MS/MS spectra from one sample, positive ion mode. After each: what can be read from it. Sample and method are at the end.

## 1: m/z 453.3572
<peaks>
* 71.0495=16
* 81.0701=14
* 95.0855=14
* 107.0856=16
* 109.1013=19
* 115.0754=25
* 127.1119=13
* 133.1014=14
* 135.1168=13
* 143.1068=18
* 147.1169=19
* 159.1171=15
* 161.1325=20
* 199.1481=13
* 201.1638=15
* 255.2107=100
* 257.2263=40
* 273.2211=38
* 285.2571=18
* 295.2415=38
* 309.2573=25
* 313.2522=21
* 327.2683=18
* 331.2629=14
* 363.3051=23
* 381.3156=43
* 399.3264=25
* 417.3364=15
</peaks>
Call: C27H49O5+; most likely C27H48O5 as [M+H]+. No structure assigned. Observed at 3.5 min.
Fragment ions: m/z 417.3364 C27H45O3+ loss of 2 H2O | m/z 399.3264 C27H43O2+ loss of 3 H2O | m/z 381.3156 C27H41O+ loss of H8O4 | m/z 363.3051 C27H39+ loss of H10O5 | m/z 201.1638 C15H21+ | m/z 199.1481 C15H19+ | m/z 161.1325 C12H17+ | m/z 159.1171 C12H15+ | m/z 147.1169 C11H15+ | m/z 143.1068 C8H15O2+ | m/z 135.1168 C10H15+ | m/z 133.1014 C10H13+ | m/z 127.1119 C8H15O+ | m/z 115.0754 C6H11O2+ | m/z 109.1013 C8H13+ | m/z 107.0856 C8H11+ | m/z 95.0855 C7H11+ | m/z 81.0701 C6H9+ | m/z 71.0495 C4H7O+

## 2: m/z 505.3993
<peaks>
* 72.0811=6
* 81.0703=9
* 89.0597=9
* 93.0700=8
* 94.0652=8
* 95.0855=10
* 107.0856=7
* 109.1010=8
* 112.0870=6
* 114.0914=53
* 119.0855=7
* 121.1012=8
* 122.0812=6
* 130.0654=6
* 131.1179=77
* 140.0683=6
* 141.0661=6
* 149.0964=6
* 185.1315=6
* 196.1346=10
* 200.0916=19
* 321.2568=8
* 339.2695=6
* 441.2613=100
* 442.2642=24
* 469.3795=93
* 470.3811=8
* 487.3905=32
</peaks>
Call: C30H53N2O4+; most likely C30H52N2O4 as [M+H]+. No structure assigned. Class: Steroids and steroid derivatives. Observed at 3.6 min.
Structure candidates for C30H52N2O4 [M+H]+, most likely first: CC(=O)NCCCCNC(=O)CCC(C)C1CCC2C3CCC4CC(O)CCC4(C)C3CC(O)C12C (in silico): 0.11 | CC(CCC(=O)N1CCN(CCO)CC1)C1CCC2C3CCC4CC(O)CCC4(C)C3CC(O)C12C: 0.08 | CC(CCC(=O)NCCCCCC(N)=O)C1CCC2C3C(O)CC4CC(O)CCC4(C)C3CCC12C: 0.04 | CC(CCC(=O)NCCN1CCOCC1)C1CCC2C3CCC4CC(O)CCC4(C)C3CC(O)C12C: 0.03 | none of these: 0.74
Fragment ions: m/z 487.3905 C30H51N2O3+ loss of H2O | m/z 469.3795 C30H49N2O2+ loss of 2 H2O | m/z 200.0916 C9H14NO4+ | m/z 149.0964 C10H13O+ | m/z 141.0661 C6H9N2O2+ | m/z 131.1179 C6H15N2O+ | m/z 130.0654 C9H8N+ | m/z 122.0812 C4H12NO3+ | m/z 121.1012 C9H13+ | m/z 119.0855 C9H11+ | m/z 114.0914 C6H12NO+ | m/z 109.1010 C8H13+ | m/z 107.0856 C8H11+ | m/z 95.0855 C7H11+ | m/z 94.0652 C6H8N+ | m/z 93.0700 C7H9+ | m/z 81.0703 C6H9+ | m/z 72.0811 C4H10N+

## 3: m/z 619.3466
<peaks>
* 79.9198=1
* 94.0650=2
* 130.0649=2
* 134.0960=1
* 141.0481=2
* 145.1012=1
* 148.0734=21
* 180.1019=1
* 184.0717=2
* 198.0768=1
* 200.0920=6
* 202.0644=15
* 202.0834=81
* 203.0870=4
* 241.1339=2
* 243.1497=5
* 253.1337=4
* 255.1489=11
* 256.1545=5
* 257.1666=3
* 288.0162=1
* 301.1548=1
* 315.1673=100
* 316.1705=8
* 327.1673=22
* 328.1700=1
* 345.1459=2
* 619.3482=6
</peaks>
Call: [M+Na]+ of C33H48N4O6, probably Stercobilinogen, CCC1C(=O)NC(Cc2[nH]c(Cc3[nH]c(CC4NC(=O)C(C)C4CC)c(C)c3CCC(=O)O)c(CCC(=O)O)c2C)C1C. Observed at 3.6 min.
Structure candidates for C33H48N4O6 [M+Na]+, most likely first: Stercobilinogen, CCC1C(=O)NC(Cc2[nH]c(Cc3[nH]c(CC4NC(=O)C(C)C4CC)c(C)c3CCC(=O)O)c(CCC(=O)O)c2C)C1C: 0.75 | none of these: 0.25
Fragment ions: m/z 619.3482 C33H48N4NaO6+ (precursor) | m/z 255.1489 C16H19N2O+ | m/z 253.1337 C16H17N2O+ | m/z 243.1497 C15H19N2O+ | m/z 202.0834 C10H13NNaO2+ | m/z 202.0644 C15H8N+ | m/z 200.0920 C9H14NO4+ | m/z 148.0734 C7H11NNaO+

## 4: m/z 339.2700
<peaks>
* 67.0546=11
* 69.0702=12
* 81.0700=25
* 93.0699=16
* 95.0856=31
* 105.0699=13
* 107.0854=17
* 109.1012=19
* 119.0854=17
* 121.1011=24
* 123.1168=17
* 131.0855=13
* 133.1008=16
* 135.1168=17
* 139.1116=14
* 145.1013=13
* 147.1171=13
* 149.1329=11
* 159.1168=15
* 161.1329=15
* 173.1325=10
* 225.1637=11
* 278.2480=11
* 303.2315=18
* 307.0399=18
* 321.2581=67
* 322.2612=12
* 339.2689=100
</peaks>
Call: By mass alone: 173.1325 C13H17+, 161.1329 C12H17+, 159.1168 C12H15+, 149.1329 C11H17+, 147.1171 C11H15+, 145.1013 C11H13+, 135.1168 C10H15+, 133.1008 C10H13+, 131.0855 C10H11+, 123.1168 C9H15+, 121.1011 C9H13+, 119.0854 C9H11+, 109.1012 C8H13+, 107.0854 C8H11+, 105.0699 C8H9+, 95.0856 C7H11+, 93.0699 C7H9+, 81.0700 C6H9+, 69.0702 C5H9+, 67.0546 C5H7+. No confident formula. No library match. Observed at 3.6 min.

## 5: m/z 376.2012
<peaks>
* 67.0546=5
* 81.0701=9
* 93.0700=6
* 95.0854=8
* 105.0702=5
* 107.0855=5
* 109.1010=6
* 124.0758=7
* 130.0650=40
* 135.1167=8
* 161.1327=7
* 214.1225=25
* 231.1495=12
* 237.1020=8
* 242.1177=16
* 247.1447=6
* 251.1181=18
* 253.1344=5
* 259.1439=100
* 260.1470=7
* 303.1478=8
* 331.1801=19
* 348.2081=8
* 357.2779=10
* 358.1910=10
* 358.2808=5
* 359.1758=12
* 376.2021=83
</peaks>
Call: C23H26N3O2+; most likely C23H25N3O2 as [M+H]+. No structure assigned. Class: Indoles and derivatives. Observed at 3.7 min.
Fragment ions: m/z 376.2021 C23H26N3O2+ (precursor) | m/z 359.1758 C23H23N2O2+ loss of NH3 | m/z 358.1910 C23H24N3O+ loss of H2O | m/z 348.2081 C22H26N3O+ loss of CO | m/z 331.1801 C22H23N2O+ loss of CH3NO | m/z 303.1478 C20H19N2O+ loss of C3H7NO | m/z 259.1439 C15H19N2O2+ | m/z 253.1344 C16H17N2O+ | m/z 251.1181 C16H15N2O+ | m/z 247.1447 C14H19N2O2+ | m/z 242.1177 C15H16NO2+ | m/z 237.1020 C15H13N2O+ | m/z 231.1495 C14H19N2O+ | m/z 214.1225 C14H16NO+ | m/z 161.1327 C12H17+ | m/z 135.1167 C10H15+ | m/z 130.0650 C9H8N+ | m/z 124.0758 C7H10NO+ | m/z 109.1010 C8H13+ | m/z 107.0855 C8H11+ | m/z 105.0702 C8H9+ | m/z 95.0854 C7H11+ | m/z 93.0700 C7H9+ | m/z 81.0701 C6H9+ | m/z 67.0546 C5H7+

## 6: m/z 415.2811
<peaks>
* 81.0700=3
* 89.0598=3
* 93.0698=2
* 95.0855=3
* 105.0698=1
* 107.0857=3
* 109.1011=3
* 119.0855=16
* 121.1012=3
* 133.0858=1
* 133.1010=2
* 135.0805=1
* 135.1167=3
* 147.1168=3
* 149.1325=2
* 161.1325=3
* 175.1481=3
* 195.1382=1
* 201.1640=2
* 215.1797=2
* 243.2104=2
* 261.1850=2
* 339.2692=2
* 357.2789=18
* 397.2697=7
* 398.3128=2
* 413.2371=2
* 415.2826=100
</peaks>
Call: [M+Na]+ of C24H40O4; best candidate, uncertain: Deoxycholic acid, CC(CCC(=O)O)C1CCC2C3CCC4CC(O)CCC4(C)C3CC(O)C12C. Observed at 3.7 min.
Structure candidates for C24H40O4 [M+Na]+, most likely first: Deoxycholic acid, CC(CCC(=O)O)C1CCC2C3CCC4CC(O)CCC4(C)C3CC(O)C12C: 0.62 | none of these: 0.38
Fragment ions: m/z 415.2826 C24H40NaO4+ (precursor) | m/z 397.2697 C24H38NaO3+ loss of H2O | m/z 357.2789 C24H37O2+ loss of H3NaO2 | m/z 339.2692 C24H35O+ loss of H5NaO3 | m/z 261.1850 C17H25O2+ | m/z 243.2104 C18H27+ | m/z 215.1797 C16H23+ | m/z 201.1640 C15H21+ | m/z 195.1382 C12H19O2+ | m/z 175.1481 C13H19+ | m/z 161.1325 C12H17+ | m/z 149.1325 C11H17+ | m/z 147.1168 C11H15+ | m/z 135.1167 C10H15+ | m/z 135.0805 C9H11O+ | m/z 133.1010 C10H13+ | m/z 121.1012 C9H13+ | m/z 119.0855 C9H11+ | m/z 109.1011 C8H13+ | m/z 107.0857 C8H11+ | m/z 105.0698 C8H9+ | m/z 95.0855 C7H11+ | m/z 93.0698 C7H9+ | m/z 81.0700 C6H9+

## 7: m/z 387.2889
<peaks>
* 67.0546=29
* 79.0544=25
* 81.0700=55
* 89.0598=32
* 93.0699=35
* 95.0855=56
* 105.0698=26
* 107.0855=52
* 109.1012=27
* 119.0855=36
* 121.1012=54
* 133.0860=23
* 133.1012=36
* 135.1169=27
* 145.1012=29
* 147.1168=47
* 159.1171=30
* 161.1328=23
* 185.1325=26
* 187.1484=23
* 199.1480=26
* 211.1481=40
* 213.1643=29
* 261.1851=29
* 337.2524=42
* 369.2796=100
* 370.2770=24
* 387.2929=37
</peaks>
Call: [M+H-2H2O]+ of C25H42O5; probably COC(=O)CCC(C)C1CCC2C3C(O)C(O)C4CC(O)CCC4(C)C3CCC12C or a near isomer. Observed at 3.7 min.
Structure candidates, most likely first: COC(=O)CCC(C)C1CCC2C3C(O)C(O)C4CC(O)CCC4(C)C3CCC12C as [M+H-2H2O]+: 0.22 | COC(=O)CCC(C)C1CCC2C3C(O)CC4(O)CC(O)CCC4(C)C3CCC12C as [M+H-2H2O]+: 0.08 | COC(=O)CCC(C)C1CCC2C3CC(=O)C4CC(O)CCC4(C)C3CCC12C as [M+H-H2O]+: 0.04 | none of these: 0.66
Fragment ions: m/z 387.2929 C25H39O3+ (precursor) | m/z 369.2796 C25H37O2+ loss of H2O | m/z 337.2524 C24H33O+ loss of CH6O2 | m/z 261.1851 C17H25O2+ | m/z 213.1643 C16H21+ | m/z 211.1481 C16H19+ | m/z 199.1480 C15H19+ | m/z 187.1484 C14H19+ | m/z 185.1325 C14H17+ | m/z 161.1328 C12H17+ | m/z 159.1171 C12H15+ | m/z 147.1168 C11H15+ | m/z 145.1012 C11H13+ | m/z 135.1169 C10H15+ | m/z 133.1012 C10H13+ | m/z 121.1012 C9H13+ | m/z 119.0855 C9H11+ | m/z 109.1012 C8H13+ | m/z 107.0855 C8H11+ | m/z 105.0698 C8H9+ | m/z 95.0855 C7H11+ | m/z 93.0699 C7H9+ | m/z 81.0700 C6H9+ | m/z 79.0544 C6H7+ | m/z 67.0546 C5H7+

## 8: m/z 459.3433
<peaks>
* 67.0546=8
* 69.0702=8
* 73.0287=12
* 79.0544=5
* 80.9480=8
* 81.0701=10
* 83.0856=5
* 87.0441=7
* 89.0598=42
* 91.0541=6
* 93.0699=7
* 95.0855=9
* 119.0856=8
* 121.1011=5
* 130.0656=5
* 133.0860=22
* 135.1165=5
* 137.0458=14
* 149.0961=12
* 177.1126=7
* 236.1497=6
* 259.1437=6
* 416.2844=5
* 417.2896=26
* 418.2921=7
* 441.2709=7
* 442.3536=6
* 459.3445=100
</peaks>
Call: By mass alone: 149.0961 C10H13O+, 137.0458 C5H5N4O+, 135.1165 C10H15+, 133.0860 C6H13O3+, 130.0656 C9H8N+, 121.1011 C9H13+, 119.0856 C9H11+, 95.0855 C7H11+, 93.0699 C7H9+, 91.0541 C7H7+, 89.0598 C4H9O2+, 87.0441 C4H7O2+, 83.0856 C6H11+, 81.0701 C6H9+, 79.0544 C6H7+, 73.0287 C3H5O2+, 69.0702 C5H9+, 67.0546 C5H7+. Commonly read as 133.0860 (polyethylene glycol unit), 91.0541 (benzyl or tropylium), 89.0598 (polyethylene glycol unit), though other structures fit. No confident formula. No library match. Observed at 3.7 min.

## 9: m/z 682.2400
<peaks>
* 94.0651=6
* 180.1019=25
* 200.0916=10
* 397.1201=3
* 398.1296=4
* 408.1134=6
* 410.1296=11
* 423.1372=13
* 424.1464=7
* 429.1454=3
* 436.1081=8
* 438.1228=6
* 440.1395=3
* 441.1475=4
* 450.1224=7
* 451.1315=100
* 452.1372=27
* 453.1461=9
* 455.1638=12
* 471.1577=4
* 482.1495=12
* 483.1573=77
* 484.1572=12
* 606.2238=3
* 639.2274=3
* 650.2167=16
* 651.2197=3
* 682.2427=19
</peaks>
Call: Neutral losses: CH4O to 650.2167. By mass alone: 94.0651 C6H8N+. No confident formula. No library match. Observed at 3.8 min.

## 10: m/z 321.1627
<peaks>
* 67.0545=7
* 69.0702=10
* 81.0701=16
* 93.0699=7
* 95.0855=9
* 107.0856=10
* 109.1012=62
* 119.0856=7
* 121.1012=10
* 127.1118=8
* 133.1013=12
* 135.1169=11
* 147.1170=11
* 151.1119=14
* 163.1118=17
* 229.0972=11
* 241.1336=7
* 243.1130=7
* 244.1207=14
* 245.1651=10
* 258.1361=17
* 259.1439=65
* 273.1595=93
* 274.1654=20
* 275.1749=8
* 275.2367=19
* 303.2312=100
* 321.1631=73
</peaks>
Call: Neutral losses: CH4S to 273.1595. By mass alone: 163.1118 C11H15O+, 151.1119 C10H15O+, 147.1170 C11H15+, 135.1169 C10H15+, 133.1013 C10H13+, 127.1118 C8H15O+, 121.1012 C9H13+, 119.0856 C9H11+, 109.1012 C8H13+, 107.0856 C8H11+, 95.0855 C7H11+, 93.0699 C7H9+, 81.0701 C6H9+, 69.0702 C5H9+, 67.0545 C5H7+. No confident formula. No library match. Observed at 3.8 min.

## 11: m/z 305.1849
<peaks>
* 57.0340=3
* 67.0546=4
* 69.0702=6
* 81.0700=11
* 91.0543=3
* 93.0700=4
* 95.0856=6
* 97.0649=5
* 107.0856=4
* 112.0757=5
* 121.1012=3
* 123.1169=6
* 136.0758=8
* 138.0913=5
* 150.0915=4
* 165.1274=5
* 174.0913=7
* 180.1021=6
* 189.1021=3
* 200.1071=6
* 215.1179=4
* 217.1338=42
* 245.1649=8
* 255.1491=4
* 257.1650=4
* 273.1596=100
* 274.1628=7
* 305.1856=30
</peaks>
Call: Neutral losses: CH4O to 273.1596. By mass alone: 138.0913 C8H12NO+, 136.0758 C8H10NO+, 123.1169 C9H15+, 97.0649 C6H9O+, 95.0856 C7H11+, 81.0700 C6H9+, 69.0702 C5H9+. Ranked ion formulas (unconfirmed): C17H25N2O3+ 0.40. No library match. Observed at 3.9 min.

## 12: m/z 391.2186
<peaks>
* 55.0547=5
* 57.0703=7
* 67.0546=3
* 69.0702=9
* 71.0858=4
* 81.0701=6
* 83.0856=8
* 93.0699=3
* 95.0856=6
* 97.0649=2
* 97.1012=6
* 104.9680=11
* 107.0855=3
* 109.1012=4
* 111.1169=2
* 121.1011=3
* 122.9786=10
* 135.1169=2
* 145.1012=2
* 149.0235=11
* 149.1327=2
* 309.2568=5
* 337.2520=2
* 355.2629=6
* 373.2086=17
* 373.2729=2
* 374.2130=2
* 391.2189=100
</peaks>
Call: Neutral losses: H2O to 373.2086. By mass alone: 149.1327 C11H17+, 145.1012 C11H13+, 135.1169 C10H15+, 121.1011 C9H13+, 111.1169 C8H15+, 109.1012 C8H13+, 107.0855 C8H11+, 97.1012 C7H13+, 97.0649 C6H9O+, 95.0856 C7H11+, 93.0699 C7H9+, 83.0856 C6H11+, 81.0701 C6H9+, 71.0858 C5H11+, 69.0702 C5H9+, 67.0546 C5H7+, 57.0703 C4H9+, 55.0547 C4H7+. No confident formula. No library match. Observed at 3.9 min.

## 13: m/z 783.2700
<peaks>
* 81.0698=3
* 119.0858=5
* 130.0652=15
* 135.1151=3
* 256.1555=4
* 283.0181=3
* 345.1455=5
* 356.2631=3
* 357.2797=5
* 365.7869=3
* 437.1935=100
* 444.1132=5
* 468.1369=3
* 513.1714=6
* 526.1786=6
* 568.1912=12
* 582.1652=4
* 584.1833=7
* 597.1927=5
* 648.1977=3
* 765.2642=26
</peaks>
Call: By mass alone: 130.0652 C9H8N+, 119.0858 C9H11+. Commonly read as 130.0652 (indole methylene), though other structures fit. No confident formula. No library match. Observed at 3.9 min.

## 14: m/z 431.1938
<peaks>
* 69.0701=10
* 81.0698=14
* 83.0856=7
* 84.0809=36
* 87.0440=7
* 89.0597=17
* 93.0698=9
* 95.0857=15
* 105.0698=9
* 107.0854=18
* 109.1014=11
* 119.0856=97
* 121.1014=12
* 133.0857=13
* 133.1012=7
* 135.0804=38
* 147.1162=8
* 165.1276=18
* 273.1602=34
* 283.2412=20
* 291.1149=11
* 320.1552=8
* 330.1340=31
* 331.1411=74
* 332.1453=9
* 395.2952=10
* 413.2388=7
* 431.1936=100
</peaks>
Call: By mass alone: 165.1276 C11H17O+, 147.1162 C11H15+, 135.0804 C9H11O+, 133.1012 C10H13+, 121.1014 C9H13+, 119.0856 C9H11+, 109.1014 C8H13+, 107.0854 C8H11+, 105.0698 C8H9+, 95.0857 C7H11+, 93.0698 C7H9+, 89.0597 C4H9O2+, 87.0440 C4H7O2+, 84.0809 C5H10N+, 83.0856 C6H11+, 81.0698 C6H9+, 69.0701 C5H9+. Commonly read as 89.0597 (polyethylene glycol unit), 84.0809 (lysine or pipecolate immonium), though other structures fit. No confident formula. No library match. Observed at 3.9 min.

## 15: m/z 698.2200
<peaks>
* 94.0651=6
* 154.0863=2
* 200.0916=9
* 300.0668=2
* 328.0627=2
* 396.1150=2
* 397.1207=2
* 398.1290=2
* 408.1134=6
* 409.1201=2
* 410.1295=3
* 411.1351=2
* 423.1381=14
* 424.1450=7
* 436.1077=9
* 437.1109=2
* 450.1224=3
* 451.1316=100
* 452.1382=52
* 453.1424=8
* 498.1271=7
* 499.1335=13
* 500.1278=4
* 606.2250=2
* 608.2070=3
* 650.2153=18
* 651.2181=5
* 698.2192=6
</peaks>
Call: Neutral losses: CH4S to 650.2153. By mass alone: 94.0651 C6H8N+. Ranked ion formulas (unconfirmed): C31H41NO15P+ 0.12. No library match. Observed at 4.0 min.

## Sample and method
Source given for the study: environmental samples
Instrument: Q Exactive
Preparation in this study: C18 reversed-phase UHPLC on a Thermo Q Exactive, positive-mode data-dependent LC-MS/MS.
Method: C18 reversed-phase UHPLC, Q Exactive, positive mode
Study: EMP 500 Metabolomics
MassIVE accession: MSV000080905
